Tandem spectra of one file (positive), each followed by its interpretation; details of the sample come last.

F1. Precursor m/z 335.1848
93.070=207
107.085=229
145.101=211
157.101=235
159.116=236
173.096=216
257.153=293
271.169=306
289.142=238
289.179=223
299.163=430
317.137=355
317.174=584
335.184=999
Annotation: Fragments with one fitting formula: 159.116 C12H15+, 157.101 C12H13+, 107.085 C8H11+. Retention time: 6.6 min.

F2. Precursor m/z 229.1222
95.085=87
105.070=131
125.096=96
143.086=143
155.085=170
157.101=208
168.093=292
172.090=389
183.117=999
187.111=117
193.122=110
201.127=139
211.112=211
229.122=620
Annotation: Fragments with one fitting formula: 157.101 C12H13+, 155.085 C12H11+, 143.086 C11H11+. Retention time: 6.0 min.

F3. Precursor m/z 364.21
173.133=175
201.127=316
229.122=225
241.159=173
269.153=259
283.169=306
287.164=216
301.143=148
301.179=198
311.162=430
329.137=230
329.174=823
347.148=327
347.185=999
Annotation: Fragments with one fitting formula: 173.133 C13H17+. Retention time: 6.7 min.

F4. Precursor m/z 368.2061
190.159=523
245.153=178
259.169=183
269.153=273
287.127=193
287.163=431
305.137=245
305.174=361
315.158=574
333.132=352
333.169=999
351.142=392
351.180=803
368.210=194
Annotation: No annotation. Retention time: 6.3 min.

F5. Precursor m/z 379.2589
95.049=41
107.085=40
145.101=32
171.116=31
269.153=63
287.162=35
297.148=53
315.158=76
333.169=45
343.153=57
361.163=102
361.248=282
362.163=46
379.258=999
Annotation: Fragments with one fitting formula: 171.116 C13H15+, 107.085 C8H11+, 95.049 C6H7O+. Retention time: 6.4 min.

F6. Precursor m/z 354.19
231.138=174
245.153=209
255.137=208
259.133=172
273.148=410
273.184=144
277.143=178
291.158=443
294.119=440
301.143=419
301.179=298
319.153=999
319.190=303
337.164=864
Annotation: Unknown. Retention time: 6.6 min.

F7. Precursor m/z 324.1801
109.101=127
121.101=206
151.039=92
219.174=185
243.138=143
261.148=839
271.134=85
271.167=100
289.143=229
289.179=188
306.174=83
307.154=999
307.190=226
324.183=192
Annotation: Fragments with one fitting formula: 109.101 C8H13+. Retention time: 6.8 min.

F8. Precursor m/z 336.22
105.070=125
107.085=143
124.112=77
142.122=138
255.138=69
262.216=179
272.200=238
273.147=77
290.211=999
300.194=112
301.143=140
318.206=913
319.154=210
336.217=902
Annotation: Likely calcium adduct ion: CaC18H34NO2+. Retention time: 6.7 min.

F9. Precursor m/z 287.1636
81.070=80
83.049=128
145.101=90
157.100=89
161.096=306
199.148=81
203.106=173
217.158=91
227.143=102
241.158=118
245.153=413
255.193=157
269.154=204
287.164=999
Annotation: Fragments with one fitting formula: 83.049 C5H7O+, 81.070 C6H9+. Retention time: 6.9 min.

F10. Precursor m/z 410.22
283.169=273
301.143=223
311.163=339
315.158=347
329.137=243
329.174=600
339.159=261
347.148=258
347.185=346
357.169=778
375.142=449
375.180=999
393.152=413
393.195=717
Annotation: No confident match or formula. Retention time: 6.4 min.

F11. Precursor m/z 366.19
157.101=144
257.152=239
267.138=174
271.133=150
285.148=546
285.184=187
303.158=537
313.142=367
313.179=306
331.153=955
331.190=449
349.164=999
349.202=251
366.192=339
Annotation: Fragments with one fitting formula: 157.101 C12H13+. Retention time: 6.7 min.

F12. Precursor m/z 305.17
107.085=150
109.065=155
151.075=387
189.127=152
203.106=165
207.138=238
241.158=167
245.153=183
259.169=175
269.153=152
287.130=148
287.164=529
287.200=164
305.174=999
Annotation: Likely calcium adduct ion: CaC13H31NO2S+. Retention time: 6.7 min.

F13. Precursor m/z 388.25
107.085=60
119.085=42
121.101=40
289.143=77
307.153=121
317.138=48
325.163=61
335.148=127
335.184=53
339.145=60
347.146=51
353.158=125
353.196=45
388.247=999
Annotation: Fragments with one fitting formula: 119.085 C9H11+, 107.085 C8H11+. Retention time: 6.2 min.

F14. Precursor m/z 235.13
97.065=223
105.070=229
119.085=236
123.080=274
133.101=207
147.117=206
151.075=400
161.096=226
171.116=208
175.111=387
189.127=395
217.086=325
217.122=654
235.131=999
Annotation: Fragments with one fitting formula: 123.080 C8H11O+, 97.065 C6H9O+. Retention time: 6.1 min.

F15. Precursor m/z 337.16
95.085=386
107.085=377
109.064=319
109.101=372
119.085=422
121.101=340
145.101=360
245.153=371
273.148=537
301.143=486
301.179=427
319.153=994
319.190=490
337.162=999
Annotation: Likely calcium adduct ion: CaC13H31NO4S+. Retention time: 6.8 min.
